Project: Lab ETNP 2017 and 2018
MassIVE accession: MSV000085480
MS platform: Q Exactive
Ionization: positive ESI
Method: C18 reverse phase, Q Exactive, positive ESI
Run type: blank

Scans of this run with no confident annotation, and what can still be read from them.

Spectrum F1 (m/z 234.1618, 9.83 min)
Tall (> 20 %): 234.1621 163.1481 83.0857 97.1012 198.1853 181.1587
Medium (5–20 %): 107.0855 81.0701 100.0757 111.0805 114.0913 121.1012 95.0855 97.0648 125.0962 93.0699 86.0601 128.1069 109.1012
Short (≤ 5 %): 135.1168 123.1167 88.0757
Best ion formula, uncertain: C12H25ClNO+. Estimated probability 0.79.
Fragment ions: 234.1621 C12H25ClNO+ precursor | 198.1853 C12H24NO+ | 128.1069 C7H14NO+ | 125.0962 C8H13O+ | 123.1167 C9H15+ | 121.1012 C9H13+ | 114.0913 C6H12NO+ | 111.0805 C7H11O+ | 109.1012 C8H13+ | 107.0855 C8H11+ | 100.0757 C5H10NO+ | 97.1012 C7H13+ | 97.0648 C6H9O+ | 95.0855 C7H11+ | 93.0699 C7H9+ | 88.0757 C4H10NO+ | 86.0601 C4H8NO+ | 83.0857 C6H11+ | 81.0701 C6H9+

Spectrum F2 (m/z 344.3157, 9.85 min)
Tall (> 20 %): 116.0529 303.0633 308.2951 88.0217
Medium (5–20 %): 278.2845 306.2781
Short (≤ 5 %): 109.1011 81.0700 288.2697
C20H42NO3+; most likely C20H41NO3 as [M+H]+. No structure assigned. Some main peaks are unassigned, so the spectrum may be mixed.

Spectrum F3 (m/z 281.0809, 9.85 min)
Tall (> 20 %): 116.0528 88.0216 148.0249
Likely S-(diethylcarbamothioylsulfanyl) N,N-diethylcarbamothioate, CCN(CC)C(=O)SSC(=S)N(CC)CC (C10H20N2OS3, [M+H]+). Estimated probability 0.73.
Structure candidates for C10H20N2OS3 [M+H]+, most likely first: 0.73 S-(diethylcarbamothioylsulfanyl) N,N-diethylcarbamothioate, CCN(CC)C(=O)SSC(=S)N(CC)CC | 0.27 something else
Fragment ions: 148.0249 C5H10NS2+ (*SC(=S)N(CC)CC) | 116.0528 C5H10NS+ (*C(=S)N(CC)CC) | 88.0216 C3H6NS+

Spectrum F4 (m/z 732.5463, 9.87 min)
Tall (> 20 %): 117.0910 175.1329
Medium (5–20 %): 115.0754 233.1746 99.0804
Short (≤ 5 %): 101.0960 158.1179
Likely PPG (12), CC(O)COC(C)COC(C)COC(C)COC(C)COC(C)COC(C)COC(C)COC(C)COC(C)COC(C)COC(C)CO (C36H74O13, [M+NH4]+). Likely class: Organooxygen compounds. Estimated probability 0.89.
Structure candidates for C36H74O13 [M+NH4]+, most likely first: 0.89 PPG (12), CC(O)COC(C)COC(C)COC(C)COC(C)COC(C)COC(C)COC(C)COC(C)COC(C)COC(C)COC(C)CO | 0.11 something else
Fragment ions: 233.1746 C12H25O4+ | 175.1329 C9H19O3+ | 117.0910 C6H13O2+ | 115.0754 C6H11O2+ | 101.0960 C6H13O+ | 99.0804 C6H11O+

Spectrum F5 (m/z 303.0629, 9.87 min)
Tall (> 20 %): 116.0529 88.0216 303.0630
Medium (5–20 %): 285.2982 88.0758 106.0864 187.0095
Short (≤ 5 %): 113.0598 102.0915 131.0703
[M+Na]+ of C10H20N2OS3; best candidate, uncertain: S-(diethylcarbamothioylsulfanyl) N,N-diethylcarbamothioate, CCN(CC)C(=O)SSC(=S)N(CC)CC. Another ion of the same compound would help confirm this. Estimated probability 0.68.
Fragment ions: 303.0630 C10H20N2NaOS3+ precursor | 116.0529 C5H10NS+ | 88.0758 C4H10NO+ | 88.0216 C3H6NS+

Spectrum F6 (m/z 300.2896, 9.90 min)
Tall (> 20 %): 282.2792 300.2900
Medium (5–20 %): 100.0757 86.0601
A weak lead: SPB 18:1;O2, C18H37NO2, [M+H]+. Estimated probability 0.59.
Fragment ions: 300.2900 C18H38NO2+ precursor | 282.2792 C18H36NO+ | 100.0757 C5H10NO+ | 86.0601 C4H8NO+

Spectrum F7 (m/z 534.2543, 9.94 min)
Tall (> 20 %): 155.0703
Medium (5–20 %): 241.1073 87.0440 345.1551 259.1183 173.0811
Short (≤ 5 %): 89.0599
[M+NH4]+ of C24H36O12; best candidate, uncertain: CC1CC(=O)OC(C)CC(=O)OC(C)CC(=O)OC(C)CC(=O)OC(C)CC(=O)OC(C)CC(=O)O1. Estimated probability 0.61.
Structure candidates for C24H36O12 [M+NH4]+, most likely first: 0.61 CC1CC(=O)OC(C)CC(=O)OC(C)CC(=O)OC(C)CC(=O)OC(C)CC(=O)OC(C)CC(=O)O1 | 0.09 CCC1OC(=O)C(CC)OC(=O)C(CC)OC(=O)C(CC)OC(=O)C(CC)OC(=O)C(CC)OC1=O | 0.30 something else
Fragment ions: 345.1551 C16H25O8+ | 259.1183 C12H19O6+ | 241.1073 C12H17O5+ | 173.0811 C8H13O4+ | 155.0703 C8H11O3+ | 87.0440 C4H7O2+

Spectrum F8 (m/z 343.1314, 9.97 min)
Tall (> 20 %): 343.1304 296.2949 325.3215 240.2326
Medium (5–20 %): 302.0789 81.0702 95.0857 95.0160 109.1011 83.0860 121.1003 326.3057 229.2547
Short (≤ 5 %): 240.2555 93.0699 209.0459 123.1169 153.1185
Low-mass fragments fit 123.1169 C9H15+, 109.1011 C8H13+, 95.0857 C7H11+, 93.0699 C7H9+, 83.0860 C6H11+, 81.0702 C6H9+. Formula: undetermined. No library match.

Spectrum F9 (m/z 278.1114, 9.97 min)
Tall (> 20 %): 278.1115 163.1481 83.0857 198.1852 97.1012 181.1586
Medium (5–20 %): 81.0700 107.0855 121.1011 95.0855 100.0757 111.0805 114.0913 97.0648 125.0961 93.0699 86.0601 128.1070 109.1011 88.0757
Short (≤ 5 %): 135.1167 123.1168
C12H25BrNO+; most likely C12H24BrNO as [M+H]+. No structure assigned. Estimated probability 0.70.
Structure candidates for C12H24BrNO [M+H]+, most likely first: 0.37 12-bromododecanamide, NC(=O)CCCCCCCCCCCBr | 0.63 something else
Fragment ions: 278.1115 C12H25BrNO+ precursor | 198.1852 C12H24NO+ | 135.1167 C10H15+ | 128.1070 C7H14NO+ | 125.0961 C8H13O+ | 123.1168 C9H15+ | 121.1011 C9H13+ | 114.0913 C6H12NO+ | 111.0805 C7H11O+ | 109.1011 C8H13+ | 107.0855 C8H11+ | 100.0757 C5H10NO+ | 97.1012 C7H13+ | 97.0648 C6H9O+ | 95.0855 C7H11+ | 93.0699 C7H9+ | 88.0757 C4H10NO+ | 86.0601 C4H8NO+ | 83.0857 C6H11+ | 81.0700 C6H9+

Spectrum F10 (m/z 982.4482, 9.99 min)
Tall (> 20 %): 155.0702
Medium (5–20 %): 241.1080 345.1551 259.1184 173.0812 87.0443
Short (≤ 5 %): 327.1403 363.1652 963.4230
C44H72NO23+; most likely C44H68O23 as [M+NH4]+. No structure assigned. Estimated probability 0.86.
Structure candidates for C44H68O23 [M+NH4]+, most likely first: 0.20 CC(O)CC(=O)OC(C)CC(=O)OC(C)CC(=O)OC(C)CC(=O)OC(C)CC(=O)OC(C)CC(=O)OC(C)CC(=O)OC(C)CC(=O)OC(C)CC(=O)OC(C)CC(=O)OC(C)CC(=O)O (in silico) | 0.80 something else
Fragment ions: 345.1551 C16H25O8+ | 259.1184 C12H19O6+ | 241.1080 C12H17O5+ | 173.0812 C8H13O4+ | 155.0702 C8H11O3+ | 87.0443 C4H7O2+

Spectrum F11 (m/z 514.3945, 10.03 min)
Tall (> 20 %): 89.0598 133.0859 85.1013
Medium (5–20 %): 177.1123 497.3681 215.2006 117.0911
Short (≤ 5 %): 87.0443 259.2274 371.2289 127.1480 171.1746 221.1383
[M+NH4]+ of C25H52O9; best candidate, uncertain: CCCCCCCCCOCCOCCOCCOCCOCCOCCOCCOCCO. Likely class: Organooxygen compounds. Estimated probability 0.65.
Structure candidates for C25H52O9 [M+NH4]+, most likely first: 0.65 CCCCCCCCCOCCOCCOCCOCCOCCOCCOCCOCCO | 0.35 something else
Fragment ions: 497.3681 C25H53O9+ | 371.2289 C16H35O9+ | 259.2274 C15H31O3+ | 215.2006 C13H27O2+ | 177.1123 C8H17O4+ | 133.0859 C6H13O3+ | 127.1480 C9H19+ | 117.0911 C6H13O2+ | 89.0598 C4H9O2+ | 87.0443 C4H7O2+ | 85.1013 C6H13+

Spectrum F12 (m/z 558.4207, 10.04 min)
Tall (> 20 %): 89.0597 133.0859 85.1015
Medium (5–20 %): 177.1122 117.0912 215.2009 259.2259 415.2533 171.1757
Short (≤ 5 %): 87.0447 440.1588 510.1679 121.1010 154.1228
[M+NH4]+ of C27H56O10; best candidate, uncertain: CCCCCCCCCOCCOCCOCCOCCOCCOCCOCCOCCOCCO. Estimated probability 0.69.
Structure candidates for C27H56O10 [M+NH4]+, most likely first: 0.69 CCCCCCCCCOCCOCCOCCOCCOCCOCCOCCOCCOCCO | 0.31 something else
Fragment ions: 415.2533 C18H39O10+ | 215.2009 C13H27O2+ | 177.1122 C8H17O4+ | 133.0859 C6H13O3+ | 117.0912 C6H13O2+ | 89.0597 C4H9O2+ | 87.0447 C4H7O2+ | 85.1015 C6H13+

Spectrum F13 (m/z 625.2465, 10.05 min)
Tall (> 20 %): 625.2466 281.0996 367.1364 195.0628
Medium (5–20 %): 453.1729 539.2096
[M+Na]+ of C28H42O14; best candidate, uncertain: CC1CC(=O)OC(C)CC(=O)OC(C)CC(=O)OC(C)CC(=O)OC(C)CC(=O)OC(C)CC(=O)OC(C)CC(=O)O1. Estimated probability 0.59.
Structure candidates for C28H42O14 [M+Na]+, most likely first: 0.59 CC1CC(=O)OC(C)CC(=O)OC(C)CC(=O)OC(C)CC(=O)OC(C)CC(=O)OC(C)CC(=O)OC(C)CC(=O)O1 | 0.06 CCC1OC(=O)C(CC)OC(=O)C(CC)OC(=O)C(CC)OC(=O)C(CC)OC(=O)C(CC)OC(=O)C(CC)OC1=O | 0.35 something else
Fragment ions: 625.2466 C28H42NaO14+ precursor | 539.2096 C24H36NaO12+ | 453.1729 C20H30NaO10+ | 367.1364 C16H24NaO8+ | 281.0996 C12H18NaO6+ | 195.0628 C8H12NaO4+

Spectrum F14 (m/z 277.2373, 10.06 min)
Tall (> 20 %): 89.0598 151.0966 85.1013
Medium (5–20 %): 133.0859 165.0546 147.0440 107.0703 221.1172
Likely 2-[2-(2-nonoxyethoxy)ethoxy]ethanol, CCCCCCCCCOCCOCCOCCO (C15H32O4, [M+H]+). Likely class: Organooxygen compounds. Estimated probability 0.73.
Structure candidates for C15H32O4 [M+H]+, most likely first: 0.73 2-[2-(2-nonoxyethoxy)ethoxy]ethanol, CCCCCCCCCOCCOCCOCCO | 0.03 2-[2-[2-(2-methyloctoxy)ethoxy]ethoxy]ethanol, CCCCCCC(C)COCCOCCOCCO | 0.24 something else
Fragment ions: 151.0966 C6H15O4+ (*OCCOCCOCCO) | 107.0703 C4H11O3+ (*OCCOCCO) | 85.1013 C6H13+ (*CCCCCC)

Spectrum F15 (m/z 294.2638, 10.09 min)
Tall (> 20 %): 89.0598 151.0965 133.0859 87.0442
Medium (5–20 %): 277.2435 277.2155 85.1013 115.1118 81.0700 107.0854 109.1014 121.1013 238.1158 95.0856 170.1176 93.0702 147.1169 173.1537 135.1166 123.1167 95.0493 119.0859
C15H36NO4+; most likely C15H32O4 as [M+NH4]+. No structure assigned. This scan alone may not settle the call. Estimated probability 0.78.
Structure candidates for C15H32O4 [M+NH4]+, most likely first: 0.11 2-[2-(2-nonoxyethoxy)ethoxy]ethanol, CCCCCCCCCOCCOCCOCCO | 0.89 something else
Fragment ions: 151.0965 C6H15O4+ | 147.1169 C11H15+ | 135.1166 C10H15+ | 123.1167 C9H15+ | 121.1013 C9H13+ | 119.0859 C9H11+ | 115.1118 C7H15O+ | 109.1014 C8H13+ | 107.0854 C8H11+ | 95.0856 C7H11+ | 95.0493 C6H7O+ | 93.0702 C7H9+ | 87.0442 C4H7O2+ | 85.1013 C6H13+ | 81.0700 C6H9+

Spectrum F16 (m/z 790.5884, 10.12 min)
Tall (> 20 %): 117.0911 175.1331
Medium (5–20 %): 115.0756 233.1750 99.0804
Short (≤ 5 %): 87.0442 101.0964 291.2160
Likely CC(O)COC(C)COC(C)COC(C)COC(C)COC(C)COC(C)COC(C)COC(C)COC(C)COC(C)COC(C)COC(C)CO (C39H80O14, [M+NH4]+). Likely class: Organooxygen compounds. Estimated probability 0.76.
Structure candidates for C39H80O14 [M+NH4]+, most likely first: 0.76 CC(O)COC(C)COC(C)COC(C)COC(C)COC(C)COC(C)COC(C)COC(C)COC(C)COC(C)COC(C)COC(C)CO | 0.24 something else
Fragment ions: 233.1750 C12H25O4+ | 175.1331 C9H19O3+ | 117.0911 C6H13O2+ | 115.0756 C6H11O2+ | 101.0964 C6H13O+ | 99.0804 C6H11O+ | 87.0442 C4H7O2+

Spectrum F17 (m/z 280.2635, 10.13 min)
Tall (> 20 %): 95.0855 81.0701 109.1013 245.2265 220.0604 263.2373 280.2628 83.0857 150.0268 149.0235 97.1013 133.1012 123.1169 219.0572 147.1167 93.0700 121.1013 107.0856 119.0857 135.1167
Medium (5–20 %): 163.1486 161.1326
Likely the lipid FA 18:2 amide (C18H33NO, [M+H]+). Estimated probability 0.77.
Fragment ions: 280.2628 C18H34NO+ precursor | 263.2373 C18H31O+ | 245.2265 C18H29+ | 163.1486 C12H19+ | 147.1167 C11H15+ | 135.1167 C10H15+ | 133.1012 C10H13+ | 123.1169 C9H15+ | 121.1013 C9H13+ | 119.0857 C9H11+ | 109.1013 C8H13+ | 107.0856 C8H11+ | 97.1013 C7H13+ | 95.0855 C7H11+ | 93.0700 C7H9+ | 83.0857 C6H11+ | 81.0701 C6H9+

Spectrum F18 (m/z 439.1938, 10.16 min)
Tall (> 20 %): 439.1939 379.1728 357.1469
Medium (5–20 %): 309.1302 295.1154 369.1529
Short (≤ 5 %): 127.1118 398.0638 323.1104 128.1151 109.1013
C20H32NaO9+; most likely C20H32O9 as [M+Na]+. No structure assigned. Estimated probability 0.85.
Fragment ions: 439.1939 C20H32NaO9+ precursor | 379.1728 C18H28NaO7+ | 369.1529 C16H26NaO8+ | 323.1104 C14H20NaO7+ | 309.1302 C14H22NaO6+ | 295.1154 C13H20NaO6+ | 127.1118 C8H15O+

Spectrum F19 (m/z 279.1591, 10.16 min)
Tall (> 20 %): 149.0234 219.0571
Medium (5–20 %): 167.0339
Likely Dibutyl phthalate, CCCCOC(=O)c1ccccc1C(=O)OCCCC or a close isomer (C16H22O4, [M+H]+). Likely class: Benzene and substituted derivatives. Estimated probability 0.81.
Structure candidates for C16H22O4 [M+H]+, most likely first: 0.81 Dibutyl phthalate, CCCCOC(=O)c1ccccc1C(=O)OCCCC | 0.06 Diisobutyl phthalate, CC(C)COC(=O)c1ccccc1C(=O)OCC(C)C | 0.13 something else
Fragment ions: 167.0339 C8H7O4+ | 149.0234 C8H5O3+

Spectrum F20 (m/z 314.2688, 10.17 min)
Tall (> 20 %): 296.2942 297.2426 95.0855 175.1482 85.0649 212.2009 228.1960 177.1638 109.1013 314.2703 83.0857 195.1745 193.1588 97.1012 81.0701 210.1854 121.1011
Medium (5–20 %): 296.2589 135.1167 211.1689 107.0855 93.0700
Ion formula C18H36NO3+; adduct and structure open. Estimated probability 0.98.
Fragment ions: 314.2703 C18H36NO3+ precursor | 297.2426 C18H33O3+ | 296.2589 C18H34NO2+ | 228.1960 C13H26NO2+ | 212.2009 C13H26NO+ | 211.1689 C13H23O2+ | 210.1854 C13H24NO+ | 195.1745 C13H23O+ | 135.1167 C10H15+ | 121.1011 C9H13+ | 109.1013 C8H13+ | 107.0855 C8H11+ | 97.1012 C7H13+ | 95.0855 C7H11+ | 93.0700 C7H9+ | 85.0649 C5H9O+ | 83.0857 C6H11+ | 81.0701 C6H9+

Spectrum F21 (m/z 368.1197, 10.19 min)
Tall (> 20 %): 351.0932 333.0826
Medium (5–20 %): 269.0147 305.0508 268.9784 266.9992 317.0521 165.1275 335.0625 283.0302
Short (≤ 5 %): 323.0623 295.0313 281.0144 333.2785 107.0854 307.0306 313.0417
Neutral losses: NH3 to 351.0932, H2O + NH3 to 333.0826. Low-mass fragments fit 165.1275 C11H17O+. Tentative formulas, best first: C17H23ClN3O2S+ (72% of fragment height); C13H22NO11+ (66% of fragment height). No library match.

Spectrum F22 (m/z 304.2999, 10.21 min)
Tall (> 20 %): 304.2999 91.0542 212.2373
Benzododecinium, CCCCCCCCCCCC[N+](C)(C)Cc1ccccc1 or a close isomer (C21H38N, [M]+). Likely class: Benzene and substituted derivatives. Estimated probability 0.97.
Structure candidates for C21H38N [M]+, most likely first: 0.97 Benzododecinium, CCCCCCCCCCCC[N+](C)(C)Cc1ccccc1 | 0.03 something else
Fragment ions: 304.2999 C21H38N+ precursor | 212.2373 C14H30N+ | 91.0542 C7H7+
